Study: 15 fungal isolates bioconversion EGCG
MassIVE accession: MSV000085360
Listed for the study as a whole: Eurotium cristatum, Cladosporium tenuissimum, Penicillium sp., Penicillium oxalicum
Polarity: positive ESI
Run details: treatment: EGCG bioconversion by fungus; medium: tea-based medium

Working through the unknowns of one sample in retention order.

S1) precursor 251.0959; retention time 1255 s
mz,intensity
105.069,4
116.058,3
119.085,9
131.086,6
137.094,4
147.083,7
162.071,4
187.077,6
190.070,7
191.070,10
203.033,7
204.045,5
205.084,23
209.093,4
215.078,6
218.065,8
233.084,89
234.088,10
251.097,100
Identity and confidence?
Losses from the precursor: H2O to 233.084. Formula candidates: C11H15N4OS+ (score 0.56, explains 58%). The first would be C11H14N4OS as [M+H]+. If C11H15N4OS+: assigned ions: 233.084 C11H13N4S+, 162.071 C5H12N3OS+, 119.085 C9H11+, 105.069 C8H9+.

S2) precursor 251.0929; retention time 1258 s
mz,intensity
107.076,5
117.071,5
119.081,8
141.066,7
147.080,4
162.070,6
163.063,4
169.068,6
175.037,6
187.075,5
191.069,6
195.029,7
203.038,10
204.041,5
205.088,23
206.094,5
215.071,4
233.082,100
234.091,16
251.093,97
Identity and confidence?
Likely Citrinin, CC1=C2C(=COC(C)C2C)C(=O)C(C(=O)O)=C1O or a close isomer (C13H14O5, [M+H]+). (p = 0.83).
Peak assignments: m/z 251.093 C13H15O5+ precursor; m/z 233.082 C13H13O4+; m/z 205.088 C12H13O3+; m/z 195.029 C9H7O5+; m/z 191.069 C11H11O3+; m/z 187.075 C12H11O2+; m/z 147.080 C10H11O+; m/z 117.071 C9H9+
Candidates for C13H14O5 [M+H]+, with the chance of each: Citrinin, CC1=C2C(=COC(C)C2C)C(=O)C(C(=O)O)=C1O, p=0.48; not listed, p=0.52

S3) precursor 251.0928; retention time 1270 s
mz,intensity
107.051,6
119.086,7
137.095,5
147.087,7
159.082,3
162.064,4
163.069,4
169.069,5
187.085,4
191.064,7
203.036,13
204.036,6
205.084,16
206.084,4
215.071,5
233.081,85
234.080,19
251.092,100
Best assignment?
Losses from the precursor: H2O to 233.081. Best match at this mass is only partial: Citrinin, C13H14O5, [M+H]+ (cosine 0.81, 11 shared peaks).

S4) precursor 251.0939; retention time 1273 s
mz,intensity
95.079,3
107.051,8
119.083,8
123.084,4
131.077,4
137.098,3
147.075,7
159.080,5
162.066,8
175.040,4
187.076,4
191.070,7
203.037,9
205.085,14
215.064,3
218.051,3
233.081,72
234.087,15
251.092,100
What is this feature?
Formula candidates: C13H15O5+ (score 0.75, explains 59%). The first would be C13H14O5 as [M+H]+. If C13H15O5+: fragment formulas: 233.081 C13H13O4+, 205.085 C12H13O3+, 191.070 C11H11O3+, 187.076 C12H11O2+, 175.040 C10H7O3+, 159.080 C11H11O+, 137.098 C9H13O+.

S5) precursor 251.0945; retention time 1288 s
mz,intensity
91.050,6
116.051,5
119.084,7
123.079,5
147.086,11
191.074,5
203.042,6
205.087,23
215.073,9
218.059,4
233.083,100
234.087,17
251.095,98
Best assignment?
Losses from the precursor: H2O to 233.083, CH2O2 to 205.087. Formula candidates: C12H16N2O2P+ (score 0.59, explains 70%). The first would be C12H15N2O2P as [M+H]+.

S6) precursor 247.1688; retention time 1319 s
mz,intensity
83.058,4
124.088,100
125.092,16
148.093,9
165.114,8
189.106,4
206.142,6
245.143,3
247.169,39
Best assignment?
Ion formula probably C12H19N6+. A better scan would help confirm this. (p = 0.72).
Peak assignments: m/z 247.169 C12H19N6+ precursor; m/z 206.142 C10H16N5+; m/z 165.114 C8H13N4+; m/z 124.088 C6H10N3+

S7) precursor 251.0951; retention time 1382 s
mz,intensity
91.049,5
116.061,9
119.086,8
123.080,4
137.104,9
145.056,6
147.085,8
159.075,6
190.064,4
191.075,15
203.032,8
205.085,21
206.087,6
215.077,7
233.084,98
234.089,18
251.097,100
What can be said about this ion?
Losses from the precursor: H2O to 233.084, C2H4O2 to 191.075. By mass alone: 119.086 C9H11+.

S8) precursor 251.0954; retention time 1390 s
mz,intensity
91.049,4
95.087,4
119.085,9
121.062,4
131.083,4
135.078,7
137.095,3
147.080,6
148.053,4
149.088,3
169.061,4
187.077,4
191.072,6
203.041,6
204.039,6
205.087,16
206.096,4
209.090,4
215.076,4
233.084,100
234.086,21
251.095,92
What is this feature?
Losses from the precursor: H2O to 233.084. Formula candidates: C12H16N2O2P+ (score 0.44, explains 61%).

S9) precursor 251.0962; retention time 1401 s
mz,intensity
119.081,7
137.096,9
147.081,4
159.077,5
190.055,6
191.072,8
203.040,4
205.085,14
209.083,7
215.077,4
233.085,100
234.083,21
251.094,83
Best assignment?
Losses from the precursor: H2O to 233.085. Formula candidates: C12H16N2O2P+ (score 0.10, explains 64%).
